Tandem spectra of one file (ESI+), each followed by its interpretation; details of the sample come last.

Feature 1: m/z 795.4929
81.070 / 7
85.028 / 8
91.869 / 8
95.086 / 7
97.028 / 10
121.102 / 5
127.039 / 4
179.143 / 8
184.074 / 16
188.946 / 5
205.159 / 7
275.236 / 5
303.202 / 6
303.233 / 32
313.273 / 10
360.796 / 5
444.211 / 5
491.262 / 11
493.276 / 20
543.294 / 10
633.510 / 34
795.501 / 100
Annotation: Fragments with one fitting formula: 127.039 C6H7O3+, 121.102 C9H13+, 95.086 C7H11+, 85.028 C4H5O2+, 81.070 C6H9+. No confident formula. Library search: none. Retention 9.5 min.

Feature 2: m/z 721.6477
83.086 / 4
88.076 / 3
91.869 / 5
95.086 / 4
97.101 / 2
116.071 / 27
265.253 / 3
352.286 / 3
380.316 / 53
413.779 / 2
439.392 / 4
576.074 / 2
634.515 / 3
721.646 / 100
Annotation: Fragments with one fitting formula: 116.071 C5H10NO2+, 95.086 C7H11+, 83.086 C6H11+. Tentative formulas, best first: C44H85N2O5+, score 0.23. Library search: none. Retention 9.5 min.

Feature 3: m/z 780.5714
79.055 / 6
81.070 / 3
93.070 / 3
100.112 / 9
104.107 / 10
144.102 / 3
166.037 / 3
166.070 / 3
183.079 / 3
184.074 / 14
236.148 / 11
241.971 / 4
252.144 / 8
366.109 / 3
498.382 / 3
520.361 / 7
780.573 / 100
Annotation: Fragments with one fitting formula: 104.107 C5H14NO+, 100.112 C6H14N+, 93.070 C7H9+, 81.070 C6H9+, 79.055 C6H7+. Often a marker: 104.107 (choline); isomers are possible. No confident formula. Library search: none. Retention 9.5 min.

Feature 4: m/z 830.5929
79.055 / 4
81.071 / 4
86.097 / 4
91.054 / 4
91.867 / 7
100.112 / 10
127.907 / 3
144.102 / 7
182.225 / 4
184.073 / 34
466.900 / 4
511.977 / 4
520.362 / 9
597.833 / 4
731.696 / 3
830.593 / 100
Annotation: Fragments with one fitting formula: 100.112 C6H14N+, 91.054 C7H7+, 86.097 C5H12N+, 81.071 C6H9+, 79.055 C6H7+. No confident formula. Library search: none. Retention 9.6 min.

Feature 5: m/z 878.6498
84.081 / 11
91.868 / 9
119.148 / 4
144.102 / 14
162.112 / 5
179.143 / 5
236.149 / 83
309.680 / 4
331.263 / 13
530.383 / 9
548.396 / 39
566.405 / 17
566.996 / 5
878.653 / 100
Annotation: Fragments with one fitting formula: 144.102 C7H14NO2+, 84.081 C5H10N+. No confident formula. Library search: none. Retention 9.6 min.

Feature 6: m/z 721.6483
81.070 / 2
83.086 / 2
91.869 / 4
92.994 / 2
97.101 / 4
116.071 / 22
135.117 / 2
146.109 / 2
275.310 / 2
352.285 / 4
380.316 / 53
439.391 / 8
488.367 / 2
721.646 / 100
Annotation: Fragments with one fitting formula: 116.071 C5H10NO2+, 97.101 C7H13+. Tentative formulas, best first: C44H85N2O5+, score 0.11. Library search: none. Retention 9.6 min.

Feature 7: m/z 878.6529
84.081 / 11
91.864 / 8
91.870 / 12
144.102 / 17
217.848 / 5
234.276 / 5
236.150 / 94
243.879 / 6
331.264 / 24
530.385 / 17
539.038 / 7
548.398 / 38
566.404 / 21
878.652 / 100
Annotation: Fragments with one fitting formula: 144.102 C7H14NO2+, 84.081 C5H10N+. No confident formula. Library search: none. Retention 9.6 min.

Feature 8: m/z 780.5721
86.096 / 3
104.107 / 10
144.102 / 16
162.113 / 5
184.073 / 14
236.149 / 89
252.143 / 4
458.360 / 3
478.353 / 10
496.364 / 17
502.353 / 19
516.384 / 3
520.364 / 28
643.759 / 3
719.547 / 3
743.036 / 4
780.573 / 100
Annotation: Fragments with one fitting formula: 162.113 C7H16NO3+, 144.102 C7H14NO2+, 104.107 C5H14NO+. No confident formula. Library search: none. Retention 9.7 min.

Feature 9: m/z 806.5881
86.097 / 10 <C5H12N+>
100.112 / 15 <C6H14N+>
109.101 / 5 <C8H13+>
111.851 / 5
184.073 / 98 <C5H15NO4P+>
185.955 / 5
236.150 / 7 <C10H22NO5+>
350.074 / 6
520.364 / 13
806.592 / 100 <precursor>
Annotation: Best ion formula, uncertain: C43H85NO10P+. This scan alone may not settle the call. Retention 9.7 min.

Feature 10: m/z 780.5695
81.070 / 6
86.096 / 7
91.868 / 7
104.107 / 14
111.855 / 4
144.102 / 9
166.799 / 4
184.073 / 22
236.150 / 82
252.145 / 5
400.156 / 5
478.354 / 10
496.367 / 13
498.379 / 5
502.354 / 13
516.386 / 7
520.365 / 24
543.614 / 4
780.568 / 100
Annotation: Fragments with one fitting formula: 144.102 C7H14NO2+, 104.107 C5H14NO+, 86.096 C5H12N+, 81.070 C6H9+. Often a marker: 104.107 (choline); isomers are possible. No confident formula. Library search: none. Retention 9.7 min.

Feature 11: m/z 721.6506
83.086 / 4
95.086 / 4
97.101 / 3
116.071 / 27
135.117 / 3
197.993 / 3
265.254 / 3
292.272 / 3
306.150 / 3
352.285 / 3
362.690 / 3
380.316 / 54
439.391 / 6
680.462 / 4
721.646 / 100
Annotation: Fragments with one fitting formula: 116.071 C5H10NO2+, 97.101 C7H13+, 95.086 C7H11+, 83.086 C6H11+. No confident formula. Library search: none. Retention 9.7 min.

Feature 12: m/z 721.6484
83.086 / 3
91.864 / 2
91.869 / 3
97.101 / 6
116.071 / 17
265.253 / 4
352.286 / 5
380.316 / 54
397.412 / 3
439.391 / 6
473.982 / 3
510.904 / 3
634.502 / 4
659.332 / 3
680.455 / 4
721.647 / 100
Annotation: Fragments with one fitting formula: 116.071 C5H10NO2+, 97.101 C7H13+, 83.086 C6H11+. Tentative formulas, best first: C44H85N2O5+, score 0.09. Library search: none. Retention 9.7 min.

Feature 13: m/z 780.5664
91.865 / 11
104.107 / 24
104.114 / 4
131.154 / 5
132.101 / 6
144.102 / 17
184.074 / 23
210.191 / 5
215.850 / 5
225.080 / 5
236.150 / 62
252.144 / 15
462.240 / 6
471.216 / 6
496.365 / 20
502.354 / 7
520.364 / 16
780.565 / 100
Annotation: Fragments with one fitting formula: 144.102 C7H14NO2+, 131.154 C7H19N2+, 104.107 C5H14NO+. Often a marker: 104.107 (choline); isomers are possible. No confident formula. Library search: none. Retention 9.7 min.

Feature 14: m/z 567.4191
81.070 / 15 <C6H9+>
91.868 / 13
93.070 / 17 <C7H9+>
95.086 / 18 <C7H11+>
105.070 / 13 <C8H9+>
107.086 / 12 <C8H11+>
109.101 / 28 <C8H13+>
119.086 / 38 <C9H11+>
121.101 / 19 <C9H13+>
131.086 / 15 <C10H11+>
133.065 / 100 <C9H9O+>
133.101 / 28 <C10H13+>
139.112 / 18 <C9H15O+>
145.101 / 23 <C11H13+>
147.117 / 20 <C11H15+>
157.101 / 31 <C12H13+>
159.117 / 20 <C12H15+>
171.117 / 20 <C13H15+>
175.148 / 18 <C13H19+>
183.117 / 9 <C14H15+>
185.132 / 15 <C14H17+>
187.148 / 10 <C14H19+>
191.143 / 15 <C13H19O+>
197.133 / 20 <C15H17+>
203.143 / 45 <C14H19O+>
205.158 / 10 <C14H21O+>
209.133 / 19 <C16H17+>
211.148 / 9 <C16H19+>
Annotation: Tentatively 4'-hydroxyechinenone, CC(C=CC=C(C)C=CC1=C(C)C(=O)CCC1(C)C)=CC=CC=C(C)C=CC=C(C)C=CC1=C(C)C(O)CCC1(C)C or a related isomer (C40H54O2, [M+H]+). Likely class: Prenol lipids. Retention 9.8 min.
Possible structures for C40H54O2 [M+H]+ (probability): 3'-Hydroxyechinenone, CC(C=CC=C(C)C=CC1=C(C)CC(O)CC1(C)C)=CC=CC=C(C)C=CC=C(C)C=CC1=C(C)C(=O)CCC1(C)C (0.17) | 4'-hydroxyechinenone, CC(C=CC=C(C)C=CC1=C(C)C(=O)CCC1(C)C)=CC=CC=C(C)C=CC=C(C)C=CC1=C(C)C(O)CCC1(C)C (0.10) | CC(C=CC=C(C)C=CC1=C(C)C(=O)CCC1(C)C)=CC=CC=C(C)C=CC=C(C)C=CC1=C(C)CCC(O)C1(C)C (0.04) | something else (0.69)

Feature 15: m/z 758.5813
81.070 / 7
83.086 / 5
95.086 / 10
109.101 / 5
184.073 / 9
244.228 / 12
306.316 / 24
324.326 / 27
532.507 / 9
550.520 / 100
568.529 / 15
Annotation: Fragments with one fitting formula: 109.101 C8H13+, 95.086 C7H11+, 83.086 C6H11+, 81.070 C6H9+. Tentative formulas, best first: C42H80NO10+, score 0.24. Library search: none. Retention 9.8 min.

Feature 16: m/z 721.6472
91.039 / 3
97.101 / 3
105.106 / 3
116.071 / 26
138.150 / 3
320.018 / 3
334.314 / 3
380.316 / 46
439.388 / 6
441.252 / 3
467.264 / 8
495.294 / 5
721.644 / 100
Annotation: Fragments with one fitting formula: 116.071 C5H10NO2+, 97.101 C7H13+, 91.039 C3H7O3+. Tentative formulas, best first: C44H85N2O5+, score 0.17. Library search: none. Retention 9.8 min.

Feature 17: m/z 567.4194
81.070 / 7 <C6H9+>
93.070 / 14 <C7H9+>
95.086 / 16 <C7H11+>
105.070 / 19 <C8H9+>
107.085 / 11 <C8H11+>
109.101 / 15 <C8H13+>
119.086 / 28 <C9H11+>
121.101 / 13 <C9H13+>
133.065 / 100 <C9H9O+>
133.101 / 18 <C10H13+>
139.112 / 8 <C9H15O+>
143.086 / 11 <C11H11+>
145.101 / 21 <C11H13+>
147.080 / 8 <C10H11O+>
147.118 / 9 <C11H15+>
157.102 / 17 <C12H13+>
159.117 / 14 <C12H15+>
171.117 / 7 <C13H15+>
173.133 / 12 <C13H17+>
175.148 / 11 <C13H19+>
183.117 / 11 <C14H15+>
185.133 / 10 <C14H17+>
197.133 / 11 <C15H17+>
199.148 / 8 <C15H19+>
203.144 / 47 <C14H19O+>
205.159 / 9 <C14H21O+>
209.134 / 8 <C16H17+>
223.148 / 8 <C17H19+>
Annotation: Tentatively 4'-hydroxyechinenone, CC(C=CC=C(C)C=CC1=C(C)C(=O)CCC1(C)C)=CC=CC=C(C)C=CC=C(C)C=CC1=C(C)C(O)CCC1(C)C or a related isomer (C40H54O2, [M+H]+). Likely class: Prenol lipids. Retention 9.9 min.
Possible structures for C40H54O2 [M+H]+ (probability): 3'-Hydroxyechinenone, CC(C=CC=C(C)C=CC1=C(C)CC(O)CC1(C)C)=CC=CC=C(C)C=CC=C(C)C=CC1=C(C)C(=O)CCC1(C)C (0.17) | 4'-hydroxyechinenone, CC(C=CC=C(C)C=CC1=C(C)C(=O)CCC1(C)C)=CC=CC=C(C)C=CC=C(C)C=CC1=C(C)C(O)CCC1(C)C (0.10) | CC(C=CC=C(C)C=CC1=C(C)C(=O)CCC1(C)C)=CC=CC=C(C)C=CC=C(C)C=CC1=C(C)CCC(O)C1(C)C (0.04) | something else (0.69)

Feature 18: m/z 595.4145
81.070 / 14 <C6H9+>
93.070 / 22 <C7H9+>
95.086 / 22 <C7H11+>
105.070 / 27 <C8H9+>
107.086 / 24 <C8H11+>
109.101 / 23 <C8H13+>
119.086 / 46 <C9H11+>
121.101 / 18 <C9H13+>
123.080 / 18 <C8H11O+>
131.086 / 15 <C10H11+>
133.065 / 100 <C9H9O+>
133.101 / 29 <C10H13+>
137.096 / 19 <C9H13O+>
139.112 / 14 <C9H15O+>
143.086 / 17 <C11H11+>
145.101 / 38 <C11H13+>
147.117 / 23 <C11H15+>
157.101 / 38 <C12H13+>
159.117 / 20 <C12H15+>
169.101 / 16 <C13H13+>
171.117 / 23 <C13H15+>
173.133 / 18 <C13H17+>
183.117 / 22 <C14H15+>
185.133 / 20 <C14H17+>
195.117 / 13 <C15H15+>
197.132 / 22 <C15H17+>
203.143 / 38 <C14H19O+>
209.132 / 27 <C16H17+>
Annotation: Best ion formula, uncertain: C41H55O3+. Retention 9.9 min.

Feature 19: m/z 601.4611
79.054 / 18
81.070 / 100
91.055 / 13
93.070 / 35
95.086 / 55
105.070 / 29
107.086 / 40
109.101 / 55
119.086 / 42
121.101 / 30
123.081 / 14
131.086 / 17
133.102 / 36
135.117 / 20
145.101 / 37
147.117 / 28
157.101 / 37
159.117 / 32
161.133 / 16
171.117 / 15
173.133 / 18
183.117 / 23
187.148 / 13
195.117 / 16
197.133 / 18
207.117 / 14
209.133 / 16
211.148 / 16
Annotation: Tentative formulas, best first: C41H61O3+, score 0.68. Top candidate: [M+H]+ of C41H60O3. Assuming C41H61O3+: main product ions: 211.148 C16H19+, 209.133 C16H17+, 207.117 C16H15+, 197.133 C15H17+, 195.117 C15H15+, 187.148 C14H19+, 183.117 C14H15+, 173.133 C13H17+, 171.117 C13H15+, 161.133 C12H17+, 159.117 C12H15+, 157.101 C12H13+, 147.117 C11H15+, 145.101 C11H13+, 135.117 C10H15+, 133.102 C10H13+, 131.086 C10H11+, 123.081 C8H11O+, 121.101 C9H13+, 119.086 C9H11+, 109.101 C8H13+, 107.086 C8H11+, 105.070 C8H9+, 95.086 C7H11+, 93.070 C7H9+, 91.055 C7H7+, 81.070 C6H9+, 79.054 C6H7+. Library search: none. Retention 10.1 min.

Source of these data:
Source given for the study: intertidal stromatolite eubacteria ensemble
Acquired on: Q Exactive
Preparation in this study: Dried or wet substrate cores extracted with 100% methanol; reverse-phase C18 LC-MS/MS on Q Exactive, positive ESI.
Material: stromatolite substrate core
Extract: methanol (100%)
Method: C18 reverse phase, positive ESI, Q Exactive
Setting: Lower of pool
Time: day 1
Core depth: bottom
Title: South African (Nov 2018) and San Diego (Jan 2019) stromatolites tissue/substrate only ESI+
